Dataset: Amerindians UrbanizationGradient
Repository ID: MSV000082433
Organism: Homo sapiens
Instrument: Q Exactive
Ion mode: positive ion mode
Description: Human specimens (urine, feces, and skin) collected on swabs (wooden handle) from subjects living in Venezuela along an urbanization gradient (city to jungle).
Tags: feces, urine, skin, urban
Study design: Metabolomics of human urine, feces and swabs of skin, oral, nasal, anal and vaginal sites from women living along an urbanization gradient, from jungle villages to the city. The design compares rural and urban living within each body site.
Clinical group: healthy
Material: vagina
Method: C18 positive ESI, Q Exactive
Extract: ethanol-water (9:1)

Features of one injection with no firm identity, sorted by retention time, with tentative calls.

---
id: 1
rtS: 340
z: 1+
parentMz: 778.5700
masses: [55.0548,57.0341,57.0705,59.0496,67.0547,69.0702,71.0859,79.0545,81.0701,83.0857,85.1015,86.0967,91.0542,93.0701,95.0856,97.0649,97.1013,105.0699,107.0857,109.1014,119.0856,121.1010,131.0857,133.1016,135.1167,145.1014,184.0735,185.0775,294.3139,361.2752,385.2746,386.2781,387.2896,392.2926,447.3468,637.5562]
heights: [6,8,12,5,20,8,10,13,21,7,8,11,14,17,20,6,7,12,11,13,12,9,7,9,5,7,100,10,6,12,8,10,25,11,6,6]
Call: Tentative composition C45H79NO7P+. The selected precursor is its M+2 isotope peak. Estimated probability 0.56.

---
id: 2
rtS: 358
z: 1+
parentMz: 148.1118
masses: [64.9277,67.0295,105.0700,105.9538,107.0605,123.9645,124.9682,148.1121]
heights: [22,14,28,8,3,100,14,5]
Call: Ion formula C10H14N+; adduct and structure open. A better scan would help confirm this. Much of the strong signal is not assigned to this ion.

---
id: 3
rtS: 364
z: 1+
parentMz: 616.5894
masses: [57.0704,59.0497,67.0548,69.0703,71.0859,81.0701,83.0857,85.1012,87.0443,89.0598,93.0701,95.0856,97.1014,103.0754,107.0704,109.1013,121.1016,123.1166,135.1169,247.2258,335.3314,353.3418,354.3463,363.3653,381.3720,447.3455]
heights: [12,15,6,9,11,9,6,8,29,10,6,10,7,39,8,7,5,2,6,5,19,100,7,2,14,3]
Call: By mass alone: 103.0754 C5H11O2+, 95.0856 C7H11+, 89.0598 C4H9O2+, 87.0443 C4H7O2+, 81.0701 C6H9+, 71.0859 C5H11+, 59.0497 C3H7O+, 57.0704 C4H9+. Formula candidates: C37H78NO5+, score 0.14. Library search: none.

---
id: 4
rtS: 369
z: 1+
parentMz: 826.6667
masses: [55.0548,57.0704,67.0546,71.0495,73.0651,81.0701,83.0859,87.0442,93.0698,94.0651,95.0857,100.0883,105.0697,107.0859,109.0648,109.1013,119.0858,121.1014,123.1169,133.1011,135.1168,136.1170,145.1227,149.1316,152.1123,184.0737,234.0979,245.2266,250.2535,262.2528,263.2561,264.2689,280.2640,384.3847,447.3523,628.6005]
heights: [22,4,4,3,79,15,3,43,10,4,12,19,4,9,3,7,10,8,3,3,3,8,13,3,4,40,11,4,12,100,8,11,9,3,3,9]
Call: By mass alone: 145.1227 C8H17O2+, 119.0858 C9H11+, 95.0857 C7H11+, 93.0698 C7H9+, 87.0442 C4H7O2+, 81.0701 C6H9+, 73.0651 C4H9O+, 55.0548 C4H7+. No formula scored well. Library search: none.

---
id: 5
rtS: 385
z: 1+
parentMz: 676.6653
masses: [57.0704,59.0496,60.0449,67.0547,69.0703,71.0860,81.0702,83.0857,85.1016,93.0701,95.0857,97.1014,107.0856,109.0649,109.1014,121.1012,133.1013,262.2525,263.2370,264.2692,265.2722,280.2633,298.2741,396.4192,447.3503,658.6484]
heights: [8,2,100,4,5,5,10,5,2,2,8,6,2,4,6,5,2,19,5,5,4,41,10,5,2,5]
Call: By mass alone: 109.1014 C8H13+, 97.1014 C7H13+, 95.0857 C7H11+, 83.0857 C6H11+, 81.0702 C6H9+, 71.0860 C5H11+, 60.0449 C2H6NO+, 57.0704 C4H9+. No formula scored well. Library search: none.

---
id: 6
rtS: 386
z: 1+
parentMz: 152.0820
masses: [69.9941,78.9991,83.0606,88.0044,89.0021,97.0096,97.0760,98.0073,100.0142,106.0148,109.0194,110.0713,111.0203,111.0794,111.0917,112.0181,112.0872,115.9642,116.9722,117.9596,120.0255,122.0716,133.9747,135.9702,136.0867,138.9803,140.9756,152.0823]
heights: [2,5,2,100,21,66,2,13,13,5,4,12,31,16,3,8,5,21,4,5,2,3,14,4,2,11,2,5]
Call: Neutral losses: C2H2O to 110.0713. Tentative composition C7H10N3O+. This spectrum alone may not be enough to confirm it. Much of the strong signal is not assigned to this ion.

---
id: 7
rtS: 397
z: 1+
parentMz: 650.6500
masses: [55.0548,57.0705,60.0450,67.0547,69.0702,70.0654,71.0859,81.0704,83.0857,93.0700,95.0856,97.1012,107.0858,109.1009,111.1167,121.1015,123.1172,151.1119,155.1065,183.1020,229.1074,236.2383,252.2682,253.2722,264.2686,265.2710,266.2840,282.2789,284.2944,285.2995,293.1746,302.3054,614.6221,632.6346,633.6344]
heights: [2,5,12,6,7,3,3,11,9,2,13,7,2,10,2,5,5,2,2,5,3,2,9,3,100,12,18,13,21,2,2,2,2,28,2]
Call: By mass alone: 109.1009 C8H13+, 97.1012 C7H13+, 95.0856 C7H11+, 83.0857 C6H11+, 81.0704 C6H9+, 69.0702 C5H9+, 67.0547 C5H7+, 60.0450 C2H6NO+. No formula scored well. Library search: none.

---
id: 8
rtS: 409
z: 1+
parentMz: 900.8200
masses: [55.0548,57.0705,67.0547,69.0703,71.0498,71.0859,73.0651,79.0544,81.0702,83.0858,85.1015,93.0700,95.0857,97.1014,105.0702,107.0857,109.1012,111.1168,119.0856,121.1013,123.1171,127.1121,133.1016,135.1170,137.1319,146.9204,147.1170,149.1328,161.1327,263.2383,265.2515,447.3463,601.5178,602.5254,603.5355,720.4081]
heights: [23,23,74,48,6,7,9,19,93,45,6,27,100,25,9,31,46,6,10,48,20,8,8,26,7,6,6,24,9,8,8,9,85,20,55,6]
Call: By mass alone: 109.1012 C8H13+, 107.0857 C8H11+, 95.0857 C7H11+, 93.0700 C7H9+, 83.0858 C6H11+, 81.0702 C6H9+, 69.0703 C5H9+, 67.0547 C5H7+. No formula scored well. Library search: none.

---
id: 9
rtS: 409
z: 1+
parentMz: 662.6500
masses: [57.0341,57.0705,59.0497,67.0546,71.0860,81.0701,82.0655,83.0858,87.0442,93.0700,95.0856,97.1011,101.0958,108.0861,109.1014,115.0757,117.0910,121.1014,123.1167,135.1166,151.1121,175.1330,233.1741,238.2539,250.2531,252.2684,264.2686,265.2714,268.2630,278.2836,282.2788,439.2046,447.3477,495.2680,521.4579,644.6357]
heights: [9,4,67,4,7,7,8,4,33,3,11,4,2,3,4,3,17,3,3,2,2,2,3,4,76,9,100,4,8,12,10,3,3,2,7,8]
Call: By mass alone: 95.0856 C7H11+, 87.0442 C4H7O2+, 82.0655 C5H8N+, 81.0701 C6H9+, 71.0860 C5H11+, 59.0497 C3H7O+, 57.0341 C3H5O+. No formula scored well. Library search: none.

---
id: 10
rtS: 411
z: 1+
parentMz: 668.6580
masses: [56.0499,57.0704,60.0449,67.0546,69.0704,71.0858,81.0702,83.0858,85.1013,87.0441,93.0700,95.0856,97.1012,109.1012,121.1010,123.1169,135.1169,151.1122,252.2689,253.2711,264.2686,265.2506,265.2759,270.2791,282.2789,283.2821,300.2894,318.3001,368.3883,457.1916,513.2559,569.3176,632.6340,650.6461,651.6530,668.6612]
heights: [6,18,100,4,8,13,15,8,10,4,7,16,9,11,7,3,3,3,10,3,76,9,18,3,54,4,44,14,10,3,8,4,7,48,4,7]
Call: Neutral losses: H2O to 650.6461. Probably Cer 42:0;O3, C42H85NO4, as [M+H]+. Estimated probability 0.72.

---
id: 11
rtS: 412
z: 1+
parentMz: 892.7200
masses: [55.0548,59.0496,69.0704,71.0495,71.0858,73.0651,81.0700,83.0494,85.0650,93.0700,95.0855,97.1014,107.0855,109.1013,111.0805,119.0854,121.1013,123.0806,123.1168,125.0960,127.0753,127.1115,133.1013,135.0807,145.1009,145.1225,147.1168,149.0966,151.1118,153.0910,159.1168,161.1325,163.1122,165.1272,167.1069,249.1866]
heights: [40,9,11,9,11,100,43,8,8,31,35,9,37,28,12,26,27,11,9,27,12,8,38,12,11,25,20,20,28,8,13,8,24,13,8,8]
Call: By mass alone: 133.1013 C10H13+, 109.1013 C8H13+, 107.0855 C8H11+, 95.0855 C7H11+, 93.0700 C7H9+, 81.0700 C6H9+, 73.0651 C4H9O+, 55.0548 C4H7+. No formula scored well. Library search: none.

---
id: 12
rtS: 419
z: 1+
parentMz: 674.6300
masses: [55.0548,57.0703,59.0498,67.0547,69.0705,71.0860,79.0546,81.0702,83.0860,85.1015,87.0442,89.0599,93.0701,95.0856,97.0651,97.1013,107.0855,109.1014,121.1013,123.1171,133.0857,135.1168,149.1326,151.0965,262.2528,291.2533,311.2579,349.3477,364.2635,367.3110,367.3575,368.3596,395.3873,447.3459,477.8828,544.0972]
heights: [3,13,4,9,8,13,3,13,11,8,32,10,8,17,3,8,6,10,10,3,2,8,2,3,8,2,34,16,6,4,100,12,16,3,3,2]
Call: By mass alone: 109.1014 C8H13+, 95.0856 C7H11+, 89.0599 C4H9O2+, 87.0442 C4H7O2+, 83.0860 C6H11+, 81.0702 C6H9+, 71.0860 C5H11+, 57.0703 C4H9+. Formula candidates: C40H84NO6+, score 0.62. If right, neutral C40H80O6, [M+NH4]+. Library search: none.

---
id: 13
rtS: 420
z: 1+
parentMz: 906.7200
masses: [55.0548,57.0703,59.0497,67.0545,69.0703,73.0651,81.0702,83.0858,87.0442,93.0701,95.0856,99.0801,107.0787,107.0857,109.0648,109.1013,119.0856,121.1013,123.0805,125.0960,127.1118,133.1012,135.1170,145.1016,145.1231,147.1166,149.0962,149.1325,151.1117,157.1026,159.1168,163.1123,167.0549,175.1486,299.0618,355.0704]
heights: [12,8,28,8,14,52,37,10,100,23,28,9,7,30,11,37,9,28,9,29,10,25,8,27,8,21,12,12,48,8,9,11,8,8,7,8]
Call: By mass alone: 145.1016 C11H13+, 109.1013 C8H13+, 107.0857 C8H11+, 95.0856 C7H11+, 87.0442 C4H7O2+, 81.0702 C6H9+, 73.0651 C4H9O+, 59.0497 C3H7O+. No formula scored well. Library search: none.

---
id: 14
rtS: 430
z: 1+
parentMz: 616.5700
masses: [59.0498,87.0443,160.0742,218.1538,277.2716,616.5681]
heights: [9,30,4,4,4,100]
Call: By mass alone: 87.0443 C4H7O2+, 59.0498 C3H7O+. No formula scored well. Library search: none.

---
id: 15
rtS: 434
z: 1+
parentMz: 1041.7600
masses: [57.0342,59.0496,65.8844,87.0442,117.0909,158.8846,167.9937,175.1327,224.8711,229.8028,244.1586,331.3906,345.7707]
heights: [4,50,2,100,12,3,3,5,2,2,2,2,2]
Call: By mass alone: 87.0442 C4H7O2+, 59.0496 C3H7O+. No formula scored well. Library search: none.

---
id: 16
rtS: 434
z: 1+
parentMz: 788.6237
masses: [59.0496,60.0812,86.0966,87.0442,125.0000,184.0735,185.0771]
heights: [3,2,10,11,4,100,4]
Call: By mass alone: 87.0442 C4H7O2+, 86.0966 C5H12N+. No formula scored well. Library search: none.
